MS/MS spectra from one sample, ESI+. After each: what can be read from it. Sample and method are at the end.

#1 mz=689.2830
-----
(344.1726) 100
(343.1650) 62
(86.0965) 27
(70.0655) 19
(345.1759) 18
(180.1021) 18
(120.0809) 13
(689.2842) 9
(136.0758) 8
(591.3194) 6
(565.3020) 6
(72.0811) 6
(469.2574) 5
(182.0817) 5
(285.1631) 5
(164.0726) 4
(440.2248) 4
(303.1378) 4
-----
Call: Low-mass fragments fit 120.0809 C8H10N+, 86.0965 C5H12N+, 72.0811 C4H10N+, 70.0655 C4H8N+. Commonly read as 86.0965 (leucine or isoleucine immonium), 70.0655 (proline immonium), though other structures fit. No formula scored well. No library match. tR 173 s.

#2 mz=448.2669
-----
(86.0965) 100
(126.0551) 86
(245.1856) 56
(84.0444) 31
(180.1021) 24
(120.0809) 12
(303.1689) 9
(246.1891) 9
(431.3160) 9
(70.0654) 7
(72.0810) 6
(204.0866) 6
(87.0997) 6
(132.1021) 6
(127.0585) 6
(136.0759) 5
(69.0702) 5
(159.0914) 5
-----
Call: Neutral losses: C8H13NO5 to 245.1856. Low-mass fragments fit 120.0809 C8H10N+, 86.0965 C5H12N+, 84.0444 C4H6NO+, 72.0810 C4H10N+, 70.0654 C4H8N+. Commonly read as 86.0965 (leucine or isoleucine immonium), 84.0444 (glutamate or glutamine fragment), though other structures fit. No formula scored well. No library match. tR 173 s.

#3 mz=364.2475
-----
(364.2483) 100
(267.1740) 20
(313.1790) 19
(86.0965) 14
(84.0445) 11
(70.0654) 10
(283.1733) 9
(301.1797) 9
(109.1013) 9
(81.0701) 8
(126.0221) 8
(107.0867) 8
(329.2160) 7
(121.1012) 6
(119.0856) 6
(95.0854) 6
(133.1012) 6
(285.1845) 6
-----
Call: Best ion formula, uncertain: C21H34NO4+. Another ion of the same compound would help confirm this. Estimated probability 0.58. tR 173 s.
Peak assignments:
- 81.0701 C6H9+
- 95.0854 C7H11+
- 107.0867 C8H11+
- 109.1013 C8H13+
- 119.0856 C9H11+
- 121.1012 C9H13+
- 133.1012 C10H13+
- 267.1740 C19H23O+
- 285.1845 C19H25O2+
- 301.1797 C19H25O3+
- 364.2483 C21H34NO4+ precursor

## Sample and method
Species: Mus musculus
Acquired on: Q-Exactive
Preparation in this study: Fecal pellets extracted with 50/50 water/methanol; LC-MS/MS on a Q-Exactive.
Run details: time: collection 3; material: feces; cage: 3; setting: On counter; extract: 50/50 water/methanol; medium: high-fat diet; dose: 8 weeks; treatment: room air control; latitude and longitude as deposited: 32.84 N, 117.26 W; genotype: LDLR knockout
Title: Mouse Fecal Metabolites
